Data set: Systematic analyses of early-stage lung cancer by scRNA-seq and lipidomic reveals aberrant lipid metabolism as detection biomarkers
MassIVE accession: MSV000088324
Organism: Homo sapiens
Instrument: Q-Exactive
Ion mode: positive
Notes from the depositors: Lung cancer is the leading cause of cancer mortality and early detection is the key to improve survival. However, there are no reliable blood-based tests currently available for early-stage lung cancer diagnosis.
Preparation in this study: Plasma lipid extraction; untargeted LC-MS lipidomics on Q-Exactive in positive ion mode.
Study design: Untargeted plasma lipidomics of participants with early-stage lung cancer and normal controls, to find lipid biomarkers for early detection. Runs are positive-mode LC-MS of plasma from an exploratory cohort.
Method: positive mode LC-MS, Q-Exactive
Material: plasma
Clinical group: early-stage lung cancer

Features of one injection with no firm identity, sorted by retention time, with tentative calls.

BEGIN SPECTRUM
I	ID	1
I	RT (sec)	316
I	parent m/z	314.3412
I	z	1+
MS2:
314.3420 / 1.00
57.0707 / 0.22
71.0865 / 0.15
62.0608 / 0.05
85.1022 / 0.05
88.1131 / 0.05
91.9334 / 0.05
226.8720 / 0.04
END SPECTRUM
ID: Ion C20H44NO+, likely [M+H]+ of C20H43NO; structure open. A better scan would help confirm this. Confidence 0.78.
Fragment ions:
- 57.0707: C4H9+
- 62.0608: C2H8NO+
- 71.0865: C5H11+
- 85.1022: C6H13+
- 88.1131: C5H14N+
- 314.3420: C20H44NO+ precursor

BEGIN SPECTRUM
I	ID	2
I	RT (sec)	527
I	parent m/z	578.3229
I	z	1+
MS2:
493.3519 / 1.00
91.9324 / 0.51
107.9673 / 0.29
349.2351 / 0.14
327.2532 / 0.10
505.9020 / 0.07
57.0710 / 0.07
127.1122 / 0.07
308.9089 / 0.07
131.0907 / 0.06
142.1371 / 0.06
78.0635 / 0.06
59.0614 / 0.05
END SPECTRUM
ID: By mass alone: 59.0614 C2H7N2+, 57.0710 C4H9+. No confident formula. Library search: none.

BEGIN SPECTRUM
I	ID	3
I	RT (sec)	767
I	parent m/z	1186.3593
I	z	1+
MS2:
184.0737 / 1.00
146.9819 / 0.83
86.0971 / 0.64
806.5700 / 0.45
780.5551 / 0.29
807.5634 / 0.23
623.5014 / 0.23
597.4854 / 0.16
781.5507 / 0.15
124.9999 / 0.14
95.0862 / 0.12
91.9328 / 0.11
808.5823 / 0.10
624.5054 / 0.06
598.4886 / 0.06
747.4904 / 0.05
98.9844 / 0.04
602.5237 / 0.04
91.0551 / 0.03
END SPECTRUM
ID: By mass alone: 95.0862 C7H11+, 86.0971 C5H12N+. No confident formula. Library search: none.

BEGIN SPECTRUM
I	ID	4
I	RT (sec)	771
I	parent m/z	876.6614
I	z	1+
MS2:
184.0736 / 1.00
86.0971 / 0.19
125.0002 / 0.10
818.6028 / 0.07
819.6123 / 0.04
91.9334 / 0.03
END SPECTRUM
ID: A weak lead: PC 40:1;O2, C48H94NO10P, [M+H]+. A better scan would help confirm this. Confidence 0.55.
Fragment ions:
- 86.0971: C5H12N+
- 125.0002: C2H6O4P+
- 819.6123: C45H88O10P+

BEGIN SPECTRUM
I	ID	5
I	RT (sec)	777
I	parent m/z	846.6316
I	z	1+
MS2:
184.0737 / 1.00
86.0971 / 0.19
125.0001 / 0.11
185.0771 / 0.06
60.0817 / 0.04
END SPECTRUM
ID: Ion C50H89NO7P+, likely [M+H]+ of C50H88NO7P; structure open. A better scan would help confirm this. Confidence 0.71.
Fragment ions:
- 86.0971: C5H12N+
- 125.0001: C2H6O4P+

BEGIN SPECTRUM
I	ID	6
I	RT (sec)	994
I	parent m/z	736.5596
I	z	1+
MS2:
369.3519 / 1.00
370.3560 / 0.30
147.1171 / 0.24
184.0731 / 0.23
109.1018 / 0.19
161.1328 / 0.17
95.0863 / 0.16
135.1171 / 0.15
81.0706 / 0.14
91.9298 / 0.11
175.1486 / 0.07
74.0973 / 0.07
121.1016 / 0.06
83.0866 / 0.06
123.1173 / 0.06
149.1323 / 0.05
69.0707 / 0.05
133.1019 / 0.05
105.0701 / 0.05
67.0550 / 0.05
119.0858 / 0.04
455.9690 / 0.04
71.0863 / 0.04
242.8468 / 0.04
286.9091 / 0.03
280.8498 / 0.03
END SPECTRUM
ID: By mass alone: 161.1328 C12H17+, 147.1171 C11H15+, 135.1171 C10H15+, 123.1173 C9H15+, 121.1016 C9H13+, 109.1018 C8H13+, 95.0863 C7H11+, 83.0866 C6H11+, 81.0706 C6H9+, 74.0973 C4H12N+, 69.0707 C5H9+. No confident formula. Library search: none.

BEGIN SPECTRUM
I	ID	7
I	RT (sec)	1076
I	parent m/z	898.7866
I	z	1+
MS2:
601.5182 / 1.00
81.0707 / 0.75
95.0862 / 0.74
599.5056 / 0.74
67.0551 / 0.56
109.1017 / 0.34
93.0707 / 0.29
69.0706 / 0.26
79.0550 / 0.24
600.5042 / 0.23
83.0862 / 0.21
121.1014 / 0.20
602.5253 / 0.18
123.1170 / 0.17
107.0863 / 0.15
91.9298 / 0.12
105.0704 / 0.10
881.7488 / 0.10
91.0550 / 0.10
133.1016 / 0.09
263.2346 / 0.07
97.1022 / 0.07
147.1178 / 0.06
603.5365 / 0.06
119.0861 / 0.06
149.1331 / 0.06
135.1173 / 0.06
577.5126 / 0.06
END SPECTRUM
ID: Tentative composition C55H105NNaO6+. This ion alone may not settle the call. Confidence 0.82.
Fragment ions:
- 67.0551: C5H7+
- 69.0706: C5H9+
- 79.0550: C6H7+
- 81.0707: C6H9+
- 83.0862: C6H11+
- 91.0550: C7H7+
- 93.0707: C7H9+
- 95.0862: C7H11+
- 97.1022: C7H13+
- 105.0704: C8H9+
- 107.0863: C8H11+
- 109.1017: C8H13+
- 119.0861: C9H11+
- 121.1014: C9H13+
- 123.1170: C9H15+
- 133.1016: C10H13+
- 135.1173: C10H15+
- 147.1178: C11H15+
- 149.1331: C11H17+
- 263.2346: C16H32NaO+
- 599.5056: C37H68NaO4+
